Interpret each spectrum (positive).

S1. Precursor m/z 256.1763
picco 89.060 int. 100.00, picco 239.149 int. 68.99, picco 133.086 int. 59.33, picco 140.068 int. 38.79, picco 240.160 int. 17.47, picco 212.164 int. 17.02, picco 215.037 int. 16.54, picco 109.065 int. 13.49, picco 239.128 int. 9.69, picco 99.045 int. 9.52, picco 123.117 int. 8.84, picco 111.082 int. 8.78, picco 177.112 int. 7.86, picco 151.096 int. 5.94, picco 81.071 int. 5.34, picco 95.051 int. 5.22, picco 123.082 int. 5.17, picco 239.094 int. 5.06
[M+NH4]+ of C10H22O6, probably pentaethylene glycol, OCCOCCOCCOCCOCCO. Likely class: Organooxygen compounds. Confidence 0.79. Observed at 61 s.
Peaks:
- 239.149 C10H23O6+ (NH3 lost)
- 177.112 C8H17O4+ from *CCOCCOCCOCCO
- 151.096 C6H15O4+ from *OCCOCCOCCO
- 133.086 C6H13O3+ from *CCOCCOCCO
- 123.117 C9H15+ (CH11NO6 lost)
- 109.065 C7H9O+ (C3H17NO5 lost)
- 99.045 C5H7O2+ (C5H19NO4 lost)
- 89.060 C4H9O2+ from *CCOCCO
Structure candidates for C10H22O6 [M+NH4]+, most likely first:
- pentaethylene glycol, OCCOCCOCCOCCOCCO 0.79
- none of these 0.21

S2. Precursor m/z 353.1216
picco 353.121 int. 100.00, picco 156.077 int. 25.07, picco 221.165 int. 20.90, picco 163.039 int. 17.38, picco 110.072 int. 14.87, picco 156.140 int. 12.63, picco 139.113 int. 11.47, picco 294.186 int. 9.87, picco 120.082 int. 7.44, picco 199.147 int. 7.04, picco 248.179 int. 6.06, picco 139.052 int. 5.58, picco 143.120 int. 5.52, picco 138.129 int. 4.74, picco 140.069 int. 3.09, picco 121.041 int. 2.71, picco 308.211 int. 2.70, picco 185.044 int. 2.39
Small ions: 156.077 C6H10N3O2+, 110.072 C5H8N3+. Commonly read as 110.072 (histidine immonium), though other structures fit. Observed at 65 s.

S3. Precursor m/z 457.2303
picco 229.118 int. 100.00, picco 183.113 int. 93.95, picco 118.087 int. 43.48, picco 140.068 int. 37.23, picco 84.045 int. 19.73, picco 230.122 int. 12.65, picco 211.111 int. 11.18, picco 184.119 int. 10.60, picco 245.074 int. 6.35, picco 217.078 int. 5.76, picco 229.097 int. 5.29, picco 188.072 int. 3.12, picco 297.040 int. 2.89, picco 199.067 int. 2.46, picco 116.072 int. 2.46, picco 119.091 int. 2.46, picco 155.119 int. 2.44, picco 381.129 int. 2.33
Ion formula probably C20H33N4O8+. Likely class: Carboxylic acids and derivatives. Confidence 0.79. Observed at 62 s.
Peaks:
- 245.074 C4H13N4O8+
- 229.118 C10H17N2O4+
- 229.097 C13H13N2O2+
- 211.111 C13H13N3+•
- 183.113 C9H15N2O2+
- 118.087 C5H12NO2+
- 84.045 C4H6NO+

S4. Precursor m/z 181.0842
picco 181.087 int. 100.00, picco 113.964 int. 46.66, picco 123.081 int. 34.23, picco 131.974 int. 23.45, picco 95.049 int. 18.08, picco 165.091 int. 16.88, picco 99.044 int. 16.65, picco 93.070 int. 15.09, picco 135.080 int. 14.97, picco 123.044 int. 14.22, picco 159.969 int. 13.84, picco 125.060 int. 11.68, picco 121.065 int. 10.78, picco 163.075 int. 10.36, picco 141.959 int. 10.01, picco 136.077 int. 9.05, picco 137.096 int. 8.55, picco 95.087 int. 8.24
Small ions: 135.080 C9H11O+, 125.060 C7H9O2+, 123.044 C7H7O2+, 121.065 C8H9O+, 99.044 C5H7O2+. Observed at 75 s.

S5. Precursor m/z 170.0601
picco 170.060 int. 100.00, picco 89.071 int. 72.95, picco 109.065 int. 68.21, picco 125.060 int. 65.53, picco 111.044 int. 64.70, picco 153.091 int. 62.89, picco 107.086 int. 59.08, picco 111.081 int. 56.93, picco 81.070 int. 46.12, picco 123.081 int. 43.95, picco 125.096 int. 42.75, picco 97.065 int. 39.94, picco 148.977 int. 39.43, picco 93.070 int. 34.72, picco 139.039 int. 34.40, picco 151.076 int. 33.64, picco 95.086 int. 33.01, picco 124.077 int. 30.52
Ion formula C11H8NO+; adduct and structure open. This ion alone may not settle the call. Much of the strong signal is not assigned to this ion. Observed at 64 s.

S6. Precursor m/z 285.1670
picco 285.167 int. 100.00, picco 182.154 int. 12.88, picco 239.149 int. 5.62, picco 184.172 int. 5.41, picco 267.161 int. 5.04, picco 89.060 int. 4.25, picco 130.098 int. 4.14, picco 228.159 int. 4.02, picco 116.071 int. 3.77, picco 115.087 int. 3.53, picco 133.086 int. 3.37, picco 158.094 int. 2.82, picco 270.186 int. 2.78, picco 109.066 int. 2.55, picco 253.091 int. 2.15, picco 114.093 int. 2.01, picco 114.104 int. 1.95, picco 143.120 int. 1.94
Small ions: 130.098 C5H12N3O+, 89.060 C4H9O2+. Commonly read as 89.060 (polyethylene glycol unit), though other structures fit. Observed at 68 s.

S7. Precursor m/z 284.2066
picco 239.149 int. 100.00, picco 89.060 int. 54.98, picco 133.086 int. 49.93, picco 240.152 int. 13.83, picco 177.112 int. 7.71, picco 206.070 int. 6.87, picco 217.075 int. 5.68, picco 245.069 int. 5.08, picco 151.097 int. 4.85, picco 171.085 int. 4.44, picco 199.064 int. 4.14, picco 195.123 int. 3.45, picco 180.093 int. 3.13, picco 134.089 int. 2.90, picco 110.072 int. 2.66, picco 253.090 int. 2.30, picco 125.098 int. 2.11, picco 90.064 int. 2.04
C12H30NO6+; most likely C12H26O6 as [M+NH4]+. No structure assigned. A better scan would help confirm this. Confidence 0.72. Observed at 61 s.
Peaks:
- 239.149 C10H23O6+ (C2H7N lost)
- 151.097 C6H15O4+ (C6H15NO2 lost)
- 133.086 C6H13O3+ (C6H17NO3 lost)
- 89.060 C4H9O2+ (C8H21NO4 lost)

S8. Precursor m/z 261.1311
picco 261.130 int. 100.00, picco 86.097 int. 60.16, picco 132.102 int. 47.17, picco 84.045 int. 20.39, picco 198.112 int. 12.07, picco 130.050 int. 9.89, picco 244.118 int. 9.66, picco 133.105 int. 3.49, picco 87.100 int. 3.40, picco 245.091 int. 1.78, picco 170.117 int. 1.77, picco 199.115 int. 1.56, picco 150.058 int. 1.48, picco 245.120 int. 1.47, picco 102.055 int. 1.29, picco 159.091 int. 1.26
Small ions: 132.102 C6H14NO2+, 86.097 C5H12N+, 84.045 C4H6NO+. Commonly read as 86.097 (leucine or isoleucine immonium), 84.045 (glutamate or glutamine fragment), though other structures fit. Observed at 66 s.

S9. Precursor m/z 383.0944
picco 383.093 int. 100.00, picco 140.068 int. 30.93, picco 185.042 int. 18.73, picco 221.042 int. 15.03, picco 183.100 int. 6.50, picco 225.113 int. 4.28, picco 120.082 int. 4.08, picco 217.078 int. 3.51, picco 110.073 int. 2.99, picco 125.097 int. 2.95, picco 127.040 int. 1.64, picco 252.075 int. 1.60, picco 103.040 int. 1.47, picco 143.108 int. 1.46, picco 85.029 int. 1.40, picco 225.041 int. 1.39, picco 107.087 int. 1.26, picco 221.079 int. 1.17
Mass differences fit C6H10O5 to 221.042. Small ions: 127.040 C6H7O3+. Observed at 59 s.

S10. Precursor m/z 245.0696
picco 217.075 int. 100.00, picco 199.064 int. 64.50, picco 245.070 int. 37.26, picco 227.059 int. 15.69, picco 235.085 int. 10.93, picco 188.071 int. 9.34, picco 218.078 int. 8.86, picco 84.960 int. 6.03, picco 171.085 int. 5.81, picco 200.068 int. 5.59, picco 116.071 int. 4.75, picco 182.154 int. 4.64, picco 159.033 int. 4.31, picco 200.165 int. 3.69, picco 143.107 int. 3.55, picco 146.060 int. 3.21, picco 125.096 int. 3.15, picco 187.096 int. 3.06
Likely metal adduct ion. Confidence 0.85. Observed at 59 s.

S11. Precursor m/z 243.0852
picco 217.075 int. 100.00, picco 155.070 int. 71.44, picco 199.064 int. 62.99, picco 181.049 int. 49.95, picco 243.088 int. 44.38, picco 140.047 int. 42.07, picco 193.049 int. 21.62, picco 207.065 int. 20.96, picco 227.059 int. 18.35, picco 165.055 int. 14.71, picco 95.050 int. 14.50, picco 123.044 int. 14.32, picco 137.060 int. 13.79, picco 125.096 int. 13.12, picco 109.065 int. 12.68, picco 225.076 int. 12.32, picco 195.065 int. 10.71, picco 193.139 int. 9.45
Ion formula probably C11H15O6+. A better scan would help confirm this. Confidence 0.61. Observed at 64 s.
Peaks:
- 243.088 precursor
- 225.076 C11H13O5+ (H2O lost)
- 207.065 C11H11O4+ (2 H2O lost)
- 195.065 C10H11O4+ (CH4O2 lost)
- 193.049 C10H9O4+ (CH6O2 lost)
- 181.049 C9H9O4+ (C2H6O2 lost)
- 165.055 C9H9O3+ (C2H6O3 lost)
- 155.070 C8H11O3+ (C3H4O3 lost)
- 140.047 C7H8O3+•
- 137.060 C8H9O2+ (C3H6O4 lost)
- 123.044 C7H7O2+ (C4H8O4 lost)
- 109.065 C7H9O+ (C4H6O5 lost)
- 95.050 C6H7O+ (C5H8O5 lost)
Structure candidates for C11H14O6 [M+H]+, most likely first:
- 2,3-dihydroxy-1-(4-hydroxy-3,5-dimethoxyphenyl)propan-1-one, COc1cc(C(=O)C(O)CO)cc(OC)c1O 0.26
- none of these 0.74

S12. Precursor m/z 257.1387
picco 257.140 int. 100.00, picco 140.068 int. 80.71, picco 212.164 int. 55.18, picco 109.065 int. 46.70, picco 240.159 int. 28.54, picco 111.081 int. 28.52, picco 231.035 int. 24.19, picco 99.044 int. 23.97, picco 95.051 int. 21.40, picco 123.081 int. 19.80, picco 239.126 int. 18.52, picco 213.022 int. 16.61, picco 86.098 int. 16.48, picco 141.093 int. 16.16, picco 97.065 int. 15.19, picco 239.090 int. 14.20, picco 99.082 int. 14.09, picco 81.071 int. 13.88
Mass differences fit C6H10O4 to 111.081. Small ions: 111.081 C7H11O+, 109.065 C7H9O+, 99.044 C5H7O2+, 97.065 C6H9O+. Observed at 72 s.

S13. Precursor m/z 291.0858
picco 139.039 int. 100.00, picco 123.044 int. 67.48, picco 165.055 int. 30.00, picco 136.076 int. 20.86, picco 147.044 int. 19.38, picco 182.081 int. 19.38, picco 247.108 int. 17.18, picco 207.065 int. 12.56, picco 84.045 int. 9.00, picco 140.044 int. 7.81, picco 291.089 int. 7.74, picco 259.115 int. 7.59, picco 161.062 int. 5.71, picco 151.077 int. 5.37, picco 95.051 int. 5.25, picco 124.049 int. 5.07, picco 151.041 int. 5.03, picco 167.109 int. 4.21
[M+H]+ of C15H14O6; best candidate, uncertain: epicatechin, Oc1cc(O)c2c(c1)OC(c1ccc(O)c(O)c1)C(O)C2. Confidence 0.61. Observed at 75 s.
Peaks:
- 291.089 precursor
- 207.065 C11H11O4+ (C4H4O2 lost)
- 165.055 C9H9O3+ (C6H6O3 lost)
- 147.044 C9H7O2+ (C6H8O4 lost)
- 139.039 C7H7O3+ (C8H8O3 lost)
- 123.044 C7H7O2+ (C8H8O4 lost)
Structure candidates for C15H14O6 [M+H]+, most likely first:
- epicatechin, Oc1cc(O)c2c(c1)OC(c1ccc(O)c(O)c1)C(O)C2 0.61
- Oc1cc(O)c(CC2OC2c2ccc(O)c(O)c2)c(O)c1 0.03
- 2-(2,3-dihydroxyphenyl)-3,4-dihydro-2H-chromene-3,5,7-triol, Oc1cc(O)c2c(c1)OC(c1cccc(O)c1O)C(O)C2 0.03
- none of these 0.33

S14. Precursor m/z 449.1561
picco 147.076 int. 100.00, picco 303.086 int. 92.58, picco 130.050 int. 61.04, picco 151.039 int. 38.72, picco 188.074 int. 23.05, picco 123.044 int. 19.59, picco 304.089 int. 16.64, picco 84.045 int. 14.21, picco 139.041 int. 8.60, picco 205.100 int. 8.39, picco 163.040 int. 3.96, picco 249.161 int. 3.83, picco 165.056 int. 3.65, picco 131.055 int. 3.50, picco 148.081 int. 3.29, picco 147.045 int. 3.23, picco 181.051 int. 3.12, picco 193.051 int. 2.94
C21H25N2O9+; most likely C21H24N2O9 as [M+H]+. No structure assigned. Confidence 0.87. Observed at 72 s.
Peaks:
- 303.086 C16H15O6+ (C5H10N2O3 lost)
- 151.039 C8H7O3+
- 147.076 C5H11N2O3+
- 130.050 C5H8NO3+
- 123.044 C7H7O2+
- 84.045 C4H6NO+
Structure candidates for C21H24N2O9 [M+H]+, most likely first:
- NC(=O)CCC(NCc1c(O)cc(O)c2c1OC(c1ccc(O)c(O)c1)C(O)C2)C(=O)O (in silico) 0.15
- none of these 0.85

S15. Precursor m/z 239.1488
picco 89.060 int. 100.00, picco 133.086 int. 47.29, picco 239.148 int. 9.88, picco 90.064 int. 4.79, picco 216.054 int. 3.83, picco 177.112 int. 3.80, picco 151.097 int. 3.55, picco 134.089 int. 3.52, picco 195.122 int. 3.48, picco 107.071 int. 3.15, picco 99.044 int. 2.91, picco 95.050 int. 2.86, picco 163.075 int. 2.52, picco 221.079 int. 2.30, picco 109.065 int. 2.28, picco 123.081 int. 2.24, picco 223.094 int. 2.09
[M+H]+ of C10H22O6, probably pentaethylene glycol, OCCOCCOCCOCCOCCO. Confidence 0.87. Observed at 63 s.
Peaks:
- 239.148 precursor
- 133.086 C6H13O3+ from *CCOCCOCCO
- 89.060 C4H9O2+ from *CCOCCO
Structure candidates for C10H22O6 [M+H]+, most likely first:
- pentaethylene glycol, OCCOCCOCCOCCOCCO 0.87
- none of these 0.13

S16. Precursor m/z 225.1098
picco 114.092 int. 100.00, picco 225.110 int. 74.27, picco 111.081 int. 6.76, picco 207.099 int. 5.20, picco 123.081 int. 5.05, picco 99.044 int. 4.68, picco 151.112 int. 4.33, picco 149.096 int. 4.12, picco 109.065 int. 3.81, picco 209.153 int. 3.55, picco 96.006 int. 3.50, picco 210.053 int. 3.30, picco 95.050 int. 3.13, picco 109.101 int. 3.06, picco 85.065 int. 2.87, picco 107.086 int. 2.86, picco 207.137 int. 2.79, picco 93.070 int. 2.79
Ion formula probably C10H18NaO4+. Much of the strong signal is not assigned to this ion. Observed at 69 s.

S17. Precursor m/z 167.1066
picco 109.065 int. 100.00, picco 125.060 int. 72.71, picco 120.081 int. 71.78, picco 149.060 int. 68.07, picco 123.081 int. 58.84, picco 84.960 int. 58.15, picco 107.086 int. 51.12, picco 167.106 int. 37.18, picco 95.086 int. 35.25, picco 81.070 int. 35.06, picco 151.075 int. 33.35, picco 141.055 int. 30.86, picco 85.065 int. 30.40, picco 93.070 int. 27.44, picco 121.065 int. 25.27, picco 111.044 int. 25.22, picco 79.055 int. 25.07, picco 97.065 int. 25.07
Mass differences fit C3H6 to 125.060, C2H6O to 121.065, C4H8 to 111.044, C2H4O2 to 107.086. Small ions: 125.060 C7H9O2+, 121.065 C8H9O+, 120.081 C8H10N+, 111.044 C6H7O2+, 109.065 C7H9O+, 107.086 C8H11+, 97.065 C6H9O+, 95.086 C7H11+, 93.070 C7H9+, 85.065 C5H9O+, 81.070 C6H9+, 79.055 C6H7+. Commonly read as 120.081 (phenylalanine immonium), though other structures fit. Observed at 68 s.

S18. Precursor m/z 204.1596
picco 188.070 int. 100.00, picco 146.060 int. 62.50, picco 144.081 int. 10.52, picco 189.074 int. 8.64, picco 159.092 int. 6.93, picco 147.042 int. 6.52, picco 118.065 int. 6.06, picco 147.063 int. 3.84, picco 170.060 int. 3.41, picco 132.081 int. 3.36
No annotation. Observed at 74 s.

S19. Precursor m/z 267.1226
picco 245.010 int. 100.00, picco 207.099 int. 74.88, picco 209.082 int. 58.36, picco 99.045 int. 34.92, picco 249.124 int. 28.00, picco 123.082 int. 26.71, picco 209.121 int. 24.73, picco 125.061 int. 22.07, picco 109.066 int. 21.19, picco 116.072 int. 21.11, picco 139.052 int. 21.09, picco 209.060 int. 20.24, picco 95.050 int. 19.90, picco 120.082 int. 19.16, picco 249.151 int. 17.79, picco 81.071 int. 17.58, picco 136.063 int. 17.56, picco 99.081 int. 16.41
Small ions: 99.045 C5H7O2+. Observed at 74 s.

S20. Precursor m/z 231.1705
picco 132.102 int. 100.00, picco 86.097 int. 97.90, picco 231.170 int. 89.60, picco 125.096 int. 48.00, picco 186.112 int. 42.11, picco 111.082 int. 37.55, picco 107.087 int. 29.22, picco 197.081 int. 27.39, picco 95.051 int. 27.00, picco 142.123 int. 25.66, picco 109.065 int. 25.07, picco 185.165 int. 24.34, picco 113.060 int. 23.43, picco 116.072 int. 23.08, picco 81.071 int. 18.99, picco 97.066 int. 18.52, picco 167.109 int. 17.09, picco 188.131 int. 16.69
C11H23N2O3+; most likely C11H22N2O3 as [M+H]+. No structure assigned. Observed at 73 s.

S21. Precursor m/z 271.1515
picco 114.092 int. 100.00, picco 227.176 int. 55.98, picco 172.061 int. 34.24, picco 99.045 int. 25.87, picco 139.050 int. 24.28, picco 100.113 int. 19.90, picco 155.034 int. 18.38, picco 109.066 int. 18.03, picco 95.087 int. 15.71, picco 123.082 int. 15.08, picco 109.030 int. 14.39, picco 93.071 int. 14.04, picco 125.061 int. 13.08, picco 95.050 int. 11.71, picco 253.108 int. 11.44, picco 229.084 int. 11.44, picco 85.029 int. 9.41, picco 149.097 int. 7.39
Small ions: 114.092 C6H12NO+. Observed at 72 s.

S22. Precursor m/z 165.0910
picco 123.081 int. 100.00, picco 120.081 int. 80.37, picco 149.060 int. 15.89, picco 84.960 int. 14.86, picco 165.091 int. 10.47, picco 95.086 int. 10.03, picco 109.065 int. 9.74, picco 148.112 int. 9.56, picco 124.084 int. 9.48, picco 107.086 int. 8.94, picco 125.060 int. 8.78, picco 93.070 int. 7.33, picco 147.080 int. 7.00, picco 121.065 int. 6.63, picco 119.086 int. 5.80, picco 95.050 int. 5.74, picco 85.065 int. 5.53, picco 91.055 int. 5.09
Small ions: 125.060 C7H9O2+, 121.065 C8H9O+, 120.081 C8H10N+, 119.086 C9H11+, 109.065 C7H9O+, 107.086 C8H11+, 95.086 C7H11+, 95.050 C6H7O+, 93.070 C7H9+, 91.055 C7H7+, 85.065 C5H9O+. Commonly read as 120.081 (phenylalanine immonium), though other structures fit. Observed at 69 s.

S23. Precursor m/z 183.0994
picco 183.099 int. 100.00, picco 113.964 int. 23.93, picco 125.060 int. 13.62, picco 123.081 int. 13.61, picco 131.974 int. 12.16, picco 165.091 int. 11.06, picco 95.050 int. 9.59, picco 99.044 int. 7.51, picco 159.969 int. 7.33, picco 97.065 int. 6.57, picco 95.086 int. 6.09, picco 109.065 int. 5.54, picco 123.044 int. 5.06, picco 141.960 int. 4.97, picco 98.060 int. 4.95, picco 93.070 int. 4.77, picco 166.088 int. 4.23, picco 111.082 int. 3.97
Small ions: 125.060 C7H9O2+, 123.044 C7H7O2+, 109.065 C7H9O+. Observed at 66 s.

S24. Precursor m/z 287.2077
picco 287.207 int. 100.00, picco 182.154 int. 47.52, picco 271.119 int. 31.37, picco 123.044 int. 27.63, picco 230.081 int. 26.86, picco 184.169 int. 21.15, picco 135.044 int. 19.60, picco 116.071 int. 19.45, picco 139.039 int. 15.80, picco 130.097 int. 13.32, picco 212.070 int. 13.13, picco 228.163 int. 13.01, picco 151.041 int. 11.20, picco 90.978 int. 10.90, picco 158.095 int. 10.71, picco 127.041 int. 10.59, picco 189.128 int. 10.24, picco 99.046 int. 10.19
Ion formula probably C13H27N4O3+. Observed at 73 s.

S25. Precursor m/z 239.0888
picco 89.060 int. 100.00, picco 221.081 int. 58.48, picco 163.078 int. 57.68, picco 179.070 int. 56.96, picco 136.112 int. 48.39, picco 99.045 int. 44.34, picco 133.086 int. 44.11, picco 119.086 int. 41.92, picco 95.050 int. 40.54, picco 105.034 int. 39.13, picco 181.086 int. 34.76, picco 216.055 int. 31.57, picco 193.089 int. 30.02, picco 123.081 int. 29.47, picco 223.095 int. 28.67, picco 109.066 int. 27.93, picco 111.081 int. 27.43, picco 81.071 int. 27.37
Small ions: 133.086 C6H13O3+, 111.081 C7H11O+, 99.045 C5H7O2+, 95.050 C6H7O+, 89.060 C4H9O2+, 81.071 C6H9+. Commonly read as 133.086 (polyethylene glycol unit), 89.060 (polyethylene glycol unit), though other structures fit. Observed at 70 s.

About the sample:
Organism or sample type: Homo sapiens
Mass spectrometer: Q Exactive
Study design: Untargeted LC-MS/MS of human skin swabs collected after people interacted with public drinking fountains, as a course project.
Material: skin swab
Data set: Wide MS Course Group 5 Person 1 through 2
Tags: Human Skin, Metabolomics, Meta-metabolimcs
